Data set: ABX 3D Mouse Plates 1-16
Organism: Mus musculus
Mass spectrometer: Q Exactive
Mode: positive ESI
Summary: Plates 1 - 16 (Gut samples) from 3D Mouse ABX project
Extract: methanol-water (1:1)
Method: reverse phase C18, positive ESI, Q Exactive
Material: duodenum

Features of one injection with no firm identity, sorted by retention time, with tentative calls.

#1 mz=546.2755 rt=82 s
70.065 61 C4H8N+
72.081 69 C4H10N+
84.081 16 C5H10N+
86.097 100 C5H12N+
102.055 14 C4H8NO2+
129.102 17
147.077 17 C5H11N2O3+
185.165 24 C10H21N2O+
201.086 19 C6H11N5O3+•
201.124 12 C9H17N2O3+
203.103 12 C8H15N2O4+
213.160 11 C11H21N2O2+
217.082 17 C8H13N2O5+
245.078 20 C9H13N2O6+
Interpretation: Ion formula probably C23H40N5O10+. This spectrum alone may not be enough to confirm it. Confidence 0.69.

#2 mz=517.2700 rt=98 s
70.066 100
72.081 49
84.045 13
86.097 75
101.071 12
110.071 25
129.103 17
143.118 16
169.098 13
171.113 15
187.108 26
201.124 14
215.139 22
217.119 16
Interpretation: By mass alone: 171.113 C8H15N2O2+, 169.098 C8H13N2O2+, 143.118 C7H15N2O+, 110.071 C5H8N3+, 101.071 C4H9N2O+, 86.097 C5H12N+, 84.045 C4H6NO+, 72.081 C4H10N+, 70.066 C4H8N+. Tentative formulas, best first: C31H37N2O5+ (score 0.49, explains 94%).

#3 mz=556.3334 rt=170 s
70.066 100 C4H8N+
72.081 41 C4H10N+
84.045 9 C4H6NO+
84.081 13 C5H10N+
86.097 92 C5H12N+
110.071 12 C5H8N3+
120.081 17 C8H10N+
129.102 16
136.076 16 C8H10NO+
185.093 11 C8H13N2O3+
199.181 10 C11H23N2O+
213.087 8 C9H13N2O4+
215.139 55 C10H19N2O3+
330.166 13 C14H24N3O6+
Interpretation: Ion formula probably C26H46N5O8+. Confidence 0.74.

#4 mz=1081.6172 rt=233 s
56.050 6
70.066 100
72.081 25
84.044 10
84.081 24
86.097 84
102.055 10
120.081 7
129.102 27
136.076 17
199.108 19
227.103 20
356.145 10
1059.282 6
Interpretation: By mass alone: 136.076 C8H10NO+, 120.081 C8H10N+, 102.055 C4H8NO2+, 86.097 C5H12N+, 84.081 C5H10N+, 84.044 C4H6NO+, 72.081 C4H10N+, 70.066 C4H8N+, 56.050 C3H6N+.

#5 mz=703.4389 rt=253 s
70.066 100 C4H8N+
72.081 24 C4H10N+
84.045 10 C4H6NO+
84.081 15 C5H10N+
86.097 77 C5H12N+
120.081 43 C8H10N+
129.103 13
136.076 5 C8H10NO+
187.144 54 C9H19N2O2+
215.140 31 C10H19N2O3+
217.134 65 C13H17N2O+
245.129 49 C14H17N2O2+
279.170 24
376.224 60 C20H30N3O4+
Interpretation: Ion formula probably C36H59N6O8+. Confidence 0.59.
Candidates for C36H58N6O8 [M+H]+, with the chance of each: CCC(C)C(NC(=O)C(N)CC(C)C)C(=O)NC(Cc1ccccc1)C(=O)N1CCCC1C(=O)NC(CC(C)C)C(=O)NC(C(=O)O)C(C)O (in silico), p=6%; CCC(C)C(N)C(=O)NC(C(=O)NC(C(=O)N1CCCC1C(=O)NC(CC(C)C)C(=O)NC(Cc1ccccc1)C(=O)O)C(C)CC)C(C)O (in silico), p=5%; CCC(C)C(NC(=O)C(NC(=O)C(NC(=O)C(NC(=O)C1CCCN1C(=O)C(N)Cc1ccccc1)C(C)O)C(C)CC)C(C)CC)C(=O)O, p=3%; CCC(C)C(NC(=O)C(CC(C)C)NC(=O)C(NC(=O)C1CCCN1C(=O)C(N)C(C)O)C(C)CC)C(=O)NC(Cc1ccccc1)C(=O)O, p=3%; something else, p=83%

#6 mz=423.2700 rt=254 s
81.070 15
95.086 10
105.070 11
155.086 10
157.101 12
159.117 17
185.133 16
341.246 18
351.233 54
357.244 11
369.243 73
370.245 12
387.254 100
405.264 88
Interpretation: By mass alone: 159.117 C12H15+, 157.101 C12H13+, 155.086 C12H11+, 105.070 C8H9+, 95.086 C7H11+, 81.070 C6H9+.

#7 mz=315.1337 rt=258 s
81.070 8 C6H9+
85.029 9 C4H5O2+
95.086 6 C7H11+
136.076 7 C8H10NO+
148.075 6 C9H10NO+
191.081 10 C10H11N2O2+
227.118 9 C14H15N2O+
243.113 7 C14H15N2O2+
255.113 11 C15H15N2O2+
269.129 7 C16H17N2O2+
287.139 16 C16H19N2O3+
297.123 8 C17H17N2O3+
297.220 8
315.134 100 C17H19N2O4+ (precursor)
Interpretation: Ion formula probably C17H19N2O4+. This scan alone may not settle the call. Confidence 0.74.

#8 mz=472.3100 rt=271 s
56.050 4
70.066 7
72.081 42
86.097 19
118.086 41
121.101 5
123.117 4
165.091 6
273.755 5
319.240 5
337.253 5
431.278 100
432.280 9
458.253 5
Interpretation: By mass alone: 121.101 C9H13+, 118.086 C5H12NO2+, 86.097 C5H12N+, 72.081 C4H10N+, 70.066 C4H8N+.

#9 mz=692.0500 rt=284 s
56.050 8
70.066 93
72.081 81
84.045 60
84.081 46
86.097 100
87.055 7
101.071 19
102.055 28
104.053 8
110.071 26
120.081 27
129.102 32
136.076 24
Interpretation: By mass alone: 136.076 C8H10NO+, 120.081 C8H10N+, 110.071 C5H8N3+, 102.055 C4H8NO2+, 101.071 C4H9N2O+, 87.055 C3H7N2O+, 86.097 C5H12N+, 84.081 C5H10N+, 84.045 C4H6NO+, 72.081 C4H10N+, 70.066 C4H8N+, 56.050 C3H6N+.

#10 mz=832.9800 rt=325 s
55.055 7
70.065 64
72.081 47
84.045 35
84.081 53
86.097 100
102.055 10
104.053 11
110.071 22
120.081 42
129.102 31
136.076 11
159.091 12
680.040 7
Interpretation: By mass alone: 159.091 C10H11N2+, 120.081 C8H10N+, 110.071 C5H8N3+, 102.055 C4H8NO2+, 86.097 C5H12N+, 84.081 C5H10N+, 84.045 C4H6NO+, 72.081 C4H10N+, 70.065 C4H8N+, 55.055 C4H7+.

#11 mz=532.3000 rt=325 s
53.943 2
55.012 2
62.936 2
84.044 2
86.097 17 C5H12N+
95.086 3
104.107 100 C5H14NO+
112.946 2
204.947 2
349.236 5 C19H34NaO4+
401.873 3
466.536 2
473.227 37 C21H39NaO8P+
Interpretation: Ion C24H48NNaO8P+, likely [M+Na]+ of C24H48NO8P; structure open. Likely class: Glycerophospholipids. Confidence 0.92.

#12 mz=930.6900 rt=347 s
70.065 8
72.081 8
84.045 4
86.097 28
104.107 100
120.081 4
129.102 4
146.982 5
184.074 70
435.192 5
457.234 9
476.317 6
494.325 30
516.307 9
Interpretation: By mass alone: 104.107 C5H14NO+, 86.097 C5H12N+, 72.081 C4H10N+, 70.065 C4H8N+.

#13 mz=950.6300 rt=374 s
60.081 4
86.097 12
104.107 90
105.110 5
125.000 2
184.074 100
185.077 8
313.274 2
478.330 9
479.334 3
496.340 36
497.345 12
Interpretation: By mass alone: 104.107 C5H14NO+, 86.097 C5H12N+.

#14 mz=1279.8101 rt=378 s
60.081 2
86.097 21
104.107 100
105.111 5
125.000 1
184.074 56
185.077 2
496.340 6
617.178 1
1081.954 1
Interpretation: By mass alone: 104.107 C5H14NO+, 86.097 C5H12N+.

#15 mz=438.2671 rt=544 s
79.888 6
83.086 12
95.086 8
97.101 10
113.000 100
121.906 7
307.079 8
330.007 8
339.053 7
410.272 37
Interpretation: Precursor loses CO to 410.272. By mass alone: 97.101 C7H13+, 95.086 C7H11+, 83.086 C6H11+.
